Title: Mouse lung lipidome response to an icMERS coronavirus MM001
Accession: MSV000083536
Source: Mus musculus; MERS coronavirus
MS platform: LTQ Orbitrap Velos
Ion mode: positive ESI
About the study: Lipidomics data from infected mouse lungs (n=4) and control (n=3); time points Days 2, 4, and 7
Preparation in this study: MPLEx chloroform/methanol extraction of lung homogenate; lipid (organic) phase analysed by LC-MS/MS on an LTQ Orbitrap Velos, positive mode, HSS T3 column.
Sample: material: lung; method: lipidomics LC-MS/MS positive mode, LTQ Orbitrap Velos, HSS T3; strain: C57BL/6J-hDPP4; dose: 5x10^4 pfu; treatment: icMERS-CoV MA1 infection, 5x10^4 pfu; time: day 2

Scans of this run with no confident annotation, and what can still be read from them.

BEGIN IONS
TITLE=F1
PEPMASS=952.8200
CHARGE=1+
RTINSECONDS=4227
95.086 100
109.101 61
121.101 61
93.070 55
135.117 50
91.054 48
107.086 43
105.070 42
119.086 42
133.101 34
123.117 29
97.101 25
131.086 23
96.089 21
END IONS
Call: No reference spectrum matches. No formula scored well. Low-mass fragments fit 135.117 C10H15+, 133.101 C10H13+, 131.086 C10H11+, 123.117 C9H15+, 121.101 C9H13+, 119.086 C9H11+, 109.101 C8H13+, 107.086 C8H11+, 105.070 C8H9+, 97.101 C7H13+, 95.086 C7H11+, 93.070 C7H9+, 91.054 C7H7+. Possible markers: 91.054 (benzyl or tropylium).

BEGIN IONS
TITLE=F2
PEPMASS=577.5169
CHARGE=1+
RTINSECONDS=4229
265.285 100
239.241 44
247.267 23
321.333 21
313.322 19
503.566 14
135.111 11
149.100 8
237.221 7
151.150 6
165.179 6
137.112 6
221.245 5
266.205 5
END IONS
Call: Composition C37H69O4+; not identified further. This scan alone may not settle the call.

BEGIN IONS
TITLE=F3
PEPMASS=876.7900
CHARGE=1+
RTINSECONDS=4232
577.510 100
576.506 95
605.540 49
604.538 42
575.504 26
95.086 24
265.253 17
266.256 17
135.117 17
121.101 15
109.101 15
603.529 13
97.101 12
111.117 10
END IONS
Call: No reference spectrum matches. No formula scored well. Low-mass fragments fit 135.117 C10H15+, 121.101 C9H13+, 111.117 C8H15+, 109.101 C8H13+, 97.101 C7H13+, 95.086 C7H11+.

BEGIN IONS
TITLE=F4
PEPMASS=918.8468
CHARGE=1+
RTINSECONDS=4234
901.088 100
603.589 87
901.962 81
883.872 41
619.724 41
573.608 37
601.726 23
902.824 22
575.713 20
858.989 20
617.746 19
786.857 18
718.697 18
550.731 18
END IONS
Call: Best ion formula, uncertain: C58H112NO6+.

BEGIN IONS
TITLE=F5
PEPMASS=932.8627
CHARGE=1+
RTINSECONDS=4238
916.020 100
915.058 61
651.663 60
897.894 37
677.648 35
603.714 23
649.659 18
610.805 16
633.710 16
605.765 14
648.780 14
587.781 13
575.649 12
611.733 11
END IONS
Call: Best ion formula, uncertain: C59H114NO6+.

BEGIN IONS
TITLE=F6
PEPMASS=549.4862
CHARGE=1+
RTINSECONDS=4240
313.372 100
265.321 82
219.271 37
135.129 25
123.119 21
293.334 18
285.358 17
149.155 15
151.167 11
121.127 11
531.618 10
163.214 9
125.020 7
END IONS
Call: Composition C35H65O4+; not identified further. This scan alone may not settle the call.

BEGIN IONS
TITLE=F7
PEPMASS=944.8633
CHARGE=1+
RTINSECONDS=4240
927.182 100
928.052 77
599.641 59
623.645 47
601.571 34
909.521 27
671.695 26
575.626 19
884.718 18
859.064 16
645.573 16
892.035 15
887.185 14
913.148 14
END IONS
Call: Best ion formula, uncertain: C60H114NO6+.

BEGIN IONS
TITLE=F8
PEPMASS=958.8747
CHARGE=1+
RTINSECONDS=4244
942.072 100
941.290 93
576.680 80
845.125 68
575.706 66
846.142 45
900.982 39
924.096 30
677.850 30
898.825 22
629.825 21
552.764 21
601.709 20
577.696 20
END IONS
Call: Best ion formula, uncertain: C61H116NO6+.
